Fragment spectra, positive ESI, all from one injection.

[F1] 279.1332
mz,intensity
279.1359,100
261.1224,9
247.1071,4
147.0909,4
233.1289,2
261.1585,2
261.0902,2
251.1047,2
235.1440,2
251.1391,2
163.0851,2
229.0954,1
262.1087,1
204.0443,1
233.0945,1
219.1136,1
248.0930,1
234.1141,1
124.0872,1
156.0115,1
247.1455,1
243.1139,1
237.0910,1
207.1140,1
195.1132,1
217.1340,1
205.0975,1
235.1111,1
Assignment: Neutral losses: H2O to 261.1224, CH4O to 247.1071, C5H8O4 to 147.0909. Formula candidates: C14H19N2O4+ 0.93. The first would be C14H18N2O4 as [M+H]+. Under C14H19N2O4+: fragment formulas: 261.1224 C14H17N2O3+, 247.1071 C13H15N2O3+, 235.1440 C13H19N2O2+, 229.0954 C13H13N2O2+, 163.0851 C9H11N2O+, 147.0909 C9H11N2+. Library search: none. Observed at 3.0 min.

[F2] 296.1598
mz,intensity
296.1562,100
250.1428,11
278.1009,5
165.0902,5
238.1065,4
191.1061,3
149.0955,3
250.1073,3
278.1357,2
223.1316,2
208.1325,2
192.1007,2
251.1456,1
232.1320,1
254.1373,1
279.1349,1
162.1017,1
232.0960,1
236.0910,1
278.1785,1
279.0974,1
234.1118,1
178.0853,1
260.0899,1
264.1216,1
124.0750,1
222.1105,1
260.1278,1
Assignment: Small ions: 162.1017 C9H12N3+, 149.0955 C10H13O+, 124.0750 C7H10NO+. Formula: undetermined. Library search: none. Observed at 3.0 min.

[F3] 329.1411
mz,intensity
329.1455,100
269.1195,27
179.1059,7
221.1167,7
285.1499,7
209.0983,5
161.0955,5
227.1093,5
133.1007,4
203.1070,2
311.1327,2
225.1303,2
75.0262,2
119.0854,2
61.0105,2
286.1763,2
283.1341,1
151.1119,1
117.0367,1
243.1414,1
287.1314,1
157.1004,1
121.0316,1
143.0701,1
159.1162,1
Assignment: Neutral losses: CO2 to 285.1499, C2H4O2 to 269.1195. Formula candidates: C16H25O5S+ 0.51. The first would be C16H24O5S as [M+H]+. Under C16H25O5S+: peaks explained: 285.1499 C15H25O3S+, 283.1341 C15H23O3S+, 269.1195 C14H21O3S+, 227.1093 C12H19O2S+, 225.1303 C13H21OS+, 221.1167 C13H17O3+, 209.0983 C12H17OS+, 179.1059 C11H15O2+, 161.0955 C11H13O+, 159.1162 C12H15+, 157.1004 C12H13+, 151.1119 C10H15O+, 143.0701 C7H11O3+, 133.1007 C10H13+, 121.0316 C4H9O2S+, 119.0854 C9H11+, 117.0367 C5H9OS+, 75.0262 C3H7S+, 61.0105 C2H5S+. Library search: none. Observed at 3.1 min.

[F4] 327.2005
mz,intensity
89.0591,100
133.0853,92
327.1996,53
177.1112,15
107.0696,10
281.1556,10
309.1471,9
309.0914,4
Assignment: Likely heptaethylene glycol, OCCOCCOCCOCCOCCOCCOCCO (C14H30O8, [M+H]+). Observed at 3.1 min.
Ranked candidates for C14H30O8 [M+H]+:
  heptaethylene glycol, OCCOCCOCCOCCOCCOCCOCCO: 0.85
  other: 0.15
Fragment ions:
  m/z 89.0591 C4H9O2+ (piece *CCOCCO)
  m/z 107.0696 C4H11O3+ (piece *OCCOCCO)
  m/z 133.0853 C6H13O3+ (piece *CCOCCOCCO)
  m/z 177.1112 C8H17O4+ (piece *CCOCCOCCOCCO)
  m/z 327.1996 C14H31O8+ precursor

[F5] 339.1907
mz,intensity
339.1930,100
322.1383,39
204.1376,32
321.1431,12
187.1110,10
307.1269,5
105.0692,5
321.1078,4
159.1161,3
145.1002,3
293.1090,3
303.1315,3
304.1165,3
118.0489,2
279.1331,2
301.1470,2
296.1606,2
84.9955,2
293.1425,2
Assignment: Small ions: 159.1161 C12H15+, 145.1002 C11H13+, 118.0489 C4H8NO3+, 105.0692 C8H9+. Formula: undetermined. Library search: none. Observed at 3.2 min.

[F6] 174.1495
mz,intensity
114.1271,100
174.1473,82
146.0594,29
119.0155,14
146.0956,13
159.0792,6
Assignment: Neutral losses: C2H4O2 to 114.1271. Small ions: 114.1271 C7H16N+. Formula: undetermined. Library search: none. Observed at 3.2 min.

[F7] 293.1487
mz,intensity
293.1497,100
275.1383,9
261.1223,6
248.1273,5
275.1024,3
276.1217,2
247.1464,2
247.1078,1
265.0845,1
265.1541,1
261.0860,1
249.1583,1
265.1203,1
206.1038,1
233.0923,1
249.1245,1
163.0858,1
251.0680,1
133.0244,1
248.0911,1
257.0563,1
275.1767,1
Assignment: Ion C15H21N2O4+, likely [M+H]+ of C15H20N2O4; structure open. Observed at 3.4 min.
Ranked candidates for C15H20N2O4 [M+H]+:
  Bripiodionen, CC(C)C1OC(=C2C(=O)C(CC(N)=O)N=C2O)C=CC1C: 0.12
  Epiderstatin, CC1CC(C)C(O)=NC1=CC(=O)CC1CC(=O)N=C(O)C1: 0.09
  other: 0.79
Fragment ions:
  m/z 133.0244 C3H5N2O4+
  m/z 163.0858 C9H11N2O+
  m/z 206.1038 C11H14N2O2+•
  m/z 248.0911 C13H14NO4+ loss of C2H7N
  m/z 248.1273 C14H18NO3+ loss of CH3NO
  m/z 249.1583 C14H21N2O2+ loss of CO2
  m/z 261.1223 C14H17N2O3+ loss of CH4O
  m/z 265.1541 C14H21N2O3+ loss of CO
  m/z 275.1383 C15H19N2O3+ loss of H2O
  m/z 276.1217 C15H18NO4+ loss of NH3
  m/z 293.1497 C15H21N2O4+ precursor

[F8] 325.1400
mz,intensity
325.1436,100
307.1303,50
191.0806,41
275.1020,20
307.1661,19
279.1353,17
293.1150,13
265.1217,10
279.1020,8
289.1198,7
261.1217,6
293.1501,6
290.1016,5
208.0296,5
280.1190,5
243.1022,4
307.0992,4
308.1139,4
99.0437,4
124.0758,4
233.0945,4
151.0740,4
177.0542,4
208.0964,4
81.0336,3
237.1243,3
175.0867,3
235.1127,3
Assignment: The ion is C15H21N2O6+. A better scan would help confirm this. Observed at 3.4 min.

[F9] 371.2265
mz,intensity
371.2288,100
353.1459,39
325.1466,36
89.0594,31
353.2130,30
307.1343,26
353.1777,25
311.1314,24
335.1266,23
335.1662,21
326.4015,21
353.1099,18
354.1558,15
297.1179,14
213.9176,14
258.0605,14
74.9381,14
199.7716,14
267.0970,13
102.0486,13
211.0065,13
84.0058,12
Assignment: Ion formula probably C16H35O9+. A better scan would help confirm this. Observed at 3.4 min.

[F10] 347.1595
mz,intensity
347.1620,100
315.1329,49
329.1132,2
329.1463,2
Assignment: Neutral losses: CH4O to 315.1329. Formula: undetermined. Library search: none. Observed at 3.5 min.

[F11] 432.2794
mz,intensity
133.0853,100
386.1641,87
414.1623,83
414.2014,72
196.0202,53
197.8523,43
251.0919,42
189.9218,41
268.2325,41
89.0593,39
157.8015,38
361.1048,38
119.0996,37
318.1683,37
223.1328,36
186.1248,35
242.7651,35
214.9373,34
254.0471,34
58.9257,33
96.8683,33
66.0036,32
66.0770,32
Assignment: The ion is C18H42NO10+. A better scan would help confirm this. Observed at 3.5 min.

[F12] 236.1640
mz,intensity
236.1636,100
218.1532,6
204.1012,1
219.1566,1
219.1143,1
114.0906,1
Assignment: Ion C14H22NO2+, likely [M+H]+ of C14H21NO2; structure open. Observed at 3.6 min.
Ranked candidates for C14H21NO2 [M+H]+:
  N,O-Didesmethyltramadol, CNCC1CCCCC1(O)c1cccc(O)c1: 0.10
  6-(2-phenylethylamino)hexanoic acid, O=C(O)CCCCCNCCc1ccccc1: 0.07
  other: 0.83
Fragment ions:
  m/z 114.0906 C6H12NO+
  m/z 218.1532 C14H20NO+ loss of H2O
  m/z 236.1636 C14H22NO2+ precursor

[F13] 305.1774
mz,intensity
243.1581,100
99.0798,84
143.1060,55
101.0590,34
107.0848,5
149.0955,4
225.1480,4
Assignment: Formula candidates: C15H29O4S+ 0.80. The first would be C15H28O4S as [M+H]+. Under C15H29O4S+: fragment formulas: 243.1581 C13H23O4+, 225.1480 C13H21O3+, 149.0955 C10H13O+, 143.1060 C8H15O2+, 107.0848 C8H11+, 101.0590 C5H9O2+, 99.0798 C6H11O+. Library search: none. Observed at 3.6 min.

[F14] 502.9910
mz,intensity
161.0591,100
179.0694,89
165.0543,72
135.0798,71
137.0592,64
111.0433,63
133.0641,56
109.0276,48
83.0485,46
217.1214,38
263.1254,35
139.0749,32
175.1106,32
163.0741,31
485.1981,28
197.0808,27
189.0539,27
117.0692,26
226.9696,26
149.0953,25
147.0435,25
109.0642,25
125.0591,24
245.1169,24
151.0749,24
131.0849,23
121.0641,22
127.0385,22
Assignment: Small ions: 151.0749 C9H11O2+, 149.0953 C10H13O+, 139.0749 C8H11O2+, 137.0592 C8H9O2+, 135.0798 C9H11O+, 131.0849 C10H11+, 127.0385 C6H7O3+, 125.0591 C7H9O2+, 121.0641 C8H9O+, 117.0692 C9H9+, 111.0433 C6H7O2+, 109.0642 C7H9O+, 109.0276 C6H5O2+, 83.0485 C5H7O+. Formula: undetermined. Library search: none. Observed at 3.6 min.

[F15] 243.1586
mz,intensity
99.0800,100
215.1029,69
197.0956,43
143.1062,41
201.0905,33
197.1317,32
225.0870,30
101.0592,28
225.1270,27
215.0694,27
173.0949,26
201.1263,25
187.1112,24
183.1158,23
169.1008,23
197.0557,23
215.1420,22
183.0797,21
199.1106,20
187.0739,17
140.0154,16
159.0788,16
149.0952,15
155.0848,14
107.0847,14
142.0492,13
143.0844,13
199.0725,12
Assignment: Ion formula probably C13H23O4+. A better scan would help confirm this. Observed at 3.7 min.

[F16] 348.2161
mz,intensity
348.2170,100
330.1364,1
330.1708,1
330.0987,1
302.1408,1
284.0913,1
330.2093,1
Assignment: Ion formula probably C20H30NO4+. A better scan would help confirm this. Observed at 3.8 min.

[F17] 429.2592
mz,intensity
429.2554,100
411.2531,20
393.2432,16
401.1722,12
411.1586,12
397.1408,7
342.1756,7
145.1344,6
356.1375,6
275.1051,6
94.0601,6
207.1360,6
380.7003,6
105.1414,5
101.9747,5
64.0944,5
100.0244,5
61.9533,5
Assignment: The ion is C21H37N2O7+. A better scan would help confirm this. Observed at 3.8 min.

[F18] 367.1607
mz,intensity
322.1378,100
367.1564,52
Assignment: Neutral losses: CH3NO to 322.1378. Formula candidates: C16H23N4O6+ 0.41. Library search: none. Observed at 3.8 min.

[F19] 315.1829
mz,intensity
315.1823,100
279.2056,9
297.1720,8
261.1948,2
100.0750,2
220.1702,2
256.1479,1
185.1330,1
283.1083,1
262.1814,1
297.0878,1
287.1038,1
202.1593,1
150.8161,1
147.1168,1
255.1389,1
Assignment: Neutral losses: H2O to 297.1720, HCl to 279.2056. Small ions: 100.0750 C5H10NO+. Formula: undetermined. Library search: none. Observed at 3.9 min.

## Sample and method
Source given for the study: environmental samples
Mass spectrometer: LTQ Orbitrap Elite
Method: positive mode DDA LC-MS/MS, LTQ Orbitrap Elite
Setting: coastal pier, diel sampling
Extract: PPL solid-phase extraction
Material: seawater dissolved organic matter
Project: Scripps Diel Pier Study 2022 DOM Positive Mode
